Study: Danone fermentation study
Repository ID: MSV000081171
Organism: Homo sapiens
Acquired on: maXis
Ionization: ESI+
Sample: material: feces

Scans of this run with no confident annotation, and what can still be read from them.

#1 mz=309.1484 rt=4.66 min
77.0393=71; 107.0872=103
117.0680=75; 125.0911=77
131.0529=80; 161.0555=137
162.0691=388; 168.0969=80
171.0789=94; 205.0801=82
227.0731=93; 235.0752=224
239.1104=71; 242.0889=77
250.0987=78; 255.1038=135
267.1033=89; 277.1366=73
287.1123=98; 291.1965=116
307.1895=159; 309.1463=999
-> Ion formula probably C20H21O3+. A better scan would help confirm this.

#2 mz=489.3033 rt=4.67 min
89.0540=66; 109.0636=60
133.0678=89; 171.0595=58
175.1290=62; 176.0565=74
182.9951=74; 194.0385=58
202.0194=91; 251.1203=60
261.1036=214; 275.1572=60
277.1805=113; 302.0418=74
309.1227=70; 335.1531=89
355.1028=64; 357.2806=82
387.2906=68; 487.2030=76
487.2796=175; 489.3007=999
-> No formula scored well. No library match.

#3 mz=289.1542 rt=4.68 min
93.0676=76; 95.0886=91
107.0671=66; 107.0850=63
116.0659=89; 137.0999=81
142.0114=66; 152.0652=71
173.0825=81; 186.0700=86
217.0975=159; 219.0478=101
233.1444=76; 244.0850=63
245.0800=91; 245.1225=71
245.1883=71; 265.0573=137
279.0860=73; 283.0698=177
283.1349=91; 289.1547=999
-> Ion formula probably C12H27NaO4P+. Another ion of the same compound would help confirm this.

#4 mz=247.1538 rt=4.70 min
89.0232=999 [C3H5O3+ loss of C9H18O2]; 90.0270=27
107.0333=64 [C3H7O4+ loss of C9H16O]; 117.0187=130 [C4H5O4+ loss of C8H18O]
135.0281=59 [C4H7O5+ loss of C8H16]; 145.0850=142 [C7H13O3+ loss of C5H10O2]
146.0855=27; 155.0660=25
173.0813=182 [C8H13O4+ loss of C4H10O]; 191.0932=62
-> Likely dibutyl (s)-malate, CCCCOC(=O)CC(O)C(=O)OCCCC (C12H22O5, [M+H]+). Confidence 0.75.
Structure candidates for C12H22O5 [M+H]+, most likely first: dibutyl (s)-malate, CCCCOC(=O)CC(O)C(=O)OCCCC, p=75% | none of these, p=25%

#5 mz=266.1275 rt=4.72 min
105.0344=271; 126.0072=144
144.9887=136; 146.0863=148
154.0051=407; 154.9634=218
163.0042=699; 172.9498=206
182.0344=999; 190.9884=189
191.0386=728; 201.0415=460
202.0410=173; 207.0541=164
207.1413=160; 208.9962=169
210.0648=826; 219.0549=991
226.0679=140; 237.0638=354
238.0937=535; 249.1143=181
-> Precursor loses C4H8 to 210.0648, C3H9N to 207.0541. No formula scored well. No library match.

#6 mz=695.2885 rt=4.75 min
131.0842=50; 132.0873=37
141.0707=39 [C11H9+]; 169.0972=74
253.1566=154 [C16H22NaO+]; 278.1667=46 [C20H22O+•]
342.2149=45 [C20H31NaO3+•]; 391.1918=39 [C16H32NaO9+]
404.1098=46; 439.3209=36
455.1972=92; 467.2633=38
552.3037=38; 575.2440=161 [C28H40NaO11+ loss of C4H8O4]
623.6364=45; 635.2676=315 [C30H44NaO13+ loss of C2H4O2]
636.2679=64; 687.8417=37
692.3742=57; 693.3870=66
693.4457=43; 695.2891=999 [C32H48NaO15+ (precursor)]
-> Ion formula probably C32H48NaO15+. Confidence 0.90.

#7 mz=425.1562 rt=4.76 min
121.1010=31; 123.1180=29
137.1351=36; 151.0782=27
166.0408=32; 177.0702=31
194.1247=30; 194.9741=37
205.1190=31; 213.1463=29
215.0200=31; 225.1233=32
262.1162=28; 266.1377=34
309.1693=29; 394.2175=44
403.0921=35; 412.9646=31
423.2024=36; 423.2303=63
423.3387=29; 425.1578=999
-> Ion formula probably C22H26NaO7+.

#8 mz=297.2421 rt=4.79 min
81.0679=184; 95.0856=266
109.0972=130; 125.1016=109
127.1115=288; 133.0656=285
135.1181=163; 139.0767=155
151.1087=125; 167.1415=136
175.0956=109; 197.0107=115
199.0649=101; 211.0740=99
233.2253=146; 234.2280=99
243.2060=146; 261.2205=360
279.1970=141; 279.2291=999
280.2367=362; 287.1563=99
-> The ion is C18H33O3+. A better scan would help confirm this.

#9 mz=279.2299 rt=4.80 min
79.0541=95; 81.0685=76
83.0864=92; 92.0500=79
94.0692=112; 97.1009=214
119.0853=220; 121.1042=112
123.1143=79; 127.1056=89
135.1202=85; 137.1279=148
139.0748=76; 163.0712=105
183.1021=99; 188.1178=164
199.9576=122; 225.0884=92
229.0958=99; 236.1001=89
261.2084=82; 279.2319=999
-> The ion is C18H31O2+. A better scan would help confirm this.

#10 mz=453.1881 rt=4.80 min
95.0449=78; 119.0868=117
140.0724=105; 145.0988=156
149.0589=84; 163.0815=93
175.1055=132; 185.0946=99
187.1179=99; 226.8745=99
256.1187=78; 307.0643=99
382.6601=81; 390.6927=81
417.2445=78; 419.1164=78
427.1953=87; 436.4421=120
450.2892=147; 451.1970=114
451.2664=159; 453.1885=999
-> Ion formula probably C24H30NaO7+. Another ion of the same compound would help confirm this.

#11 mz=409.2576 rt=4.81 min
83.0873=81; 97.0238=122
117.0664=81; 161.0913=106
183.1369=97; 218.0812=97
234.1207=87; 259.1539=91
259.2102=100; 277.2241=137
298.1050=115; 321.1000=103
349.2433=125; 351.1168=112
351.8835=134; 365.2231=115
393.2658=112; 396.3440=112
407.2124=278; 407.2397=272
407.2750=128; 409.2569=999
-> Ion formula probably C23H37O6+.

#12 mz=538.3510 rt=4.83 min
104.1072=321 [C5H14NO+]; 131.0869=73
135.0097=76; 137.0579=76
138.0892=83; 147.1175=76 [C11H15+]
184.0735=999 [C5H15NO4P+]; 196.9973=87
241.0686=118; 305.1192=97
334.2054=71; 423.0434=76
423.2172=92; 435.2665=71 [C25H40O4P+ loss of CH13NO4]
439.2449=78 [C20H40O8P+ loss of C6H13N]; 520.3379=283 [C26H51NO7P+ loss of H2O]
521.3431=354; 523.3247=104
535.2456=83; 535.3184=357
536.3276=331; 538.3526=558 [C26H53NO8P+ (precursor)]
-> Likely the lipid LPC 18:1;O (C26H52NO8P, [M+H]+). Confidence 0.75.

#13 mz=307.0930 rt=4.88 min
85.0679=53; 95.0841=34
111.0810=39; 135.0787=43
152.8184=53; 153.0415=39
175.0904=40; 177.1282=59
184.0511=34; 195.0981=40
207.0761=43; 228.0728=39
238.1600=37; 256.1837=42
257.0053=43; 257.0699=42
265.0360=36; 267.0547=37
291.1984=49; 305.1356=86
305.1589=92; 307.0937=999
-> Ion formula probably C17H16NaO4+. A better scan would help confirm this.

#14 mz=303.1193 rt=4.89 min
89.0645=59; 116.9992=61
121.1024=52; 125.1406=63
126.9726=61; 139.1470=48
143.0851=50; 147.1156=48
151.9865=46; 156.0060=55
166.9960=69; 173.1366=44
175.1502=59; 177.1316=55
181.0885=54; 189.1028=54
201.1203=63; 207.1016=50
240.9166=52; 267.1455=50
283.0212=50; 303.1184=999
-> Ion formula probably C15H20NaO5+. A better scan would help confirm this.

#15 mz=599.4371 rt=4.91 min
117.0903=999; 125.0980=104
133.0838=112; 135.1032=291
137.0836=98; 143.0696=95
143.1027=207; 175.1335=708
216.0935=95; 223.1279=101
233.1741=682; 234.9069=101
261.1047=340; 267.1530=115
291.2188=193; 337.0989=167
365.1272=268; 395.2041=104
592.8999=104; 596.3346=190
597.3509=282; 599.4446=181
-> Tentatively PPG (10), CC(O)COC(C)COC(C)COC(C)COC(C)COC(C)COC(C)COC(C)COC(C)COC(C)CO (C30H62O11, [M+H]+).
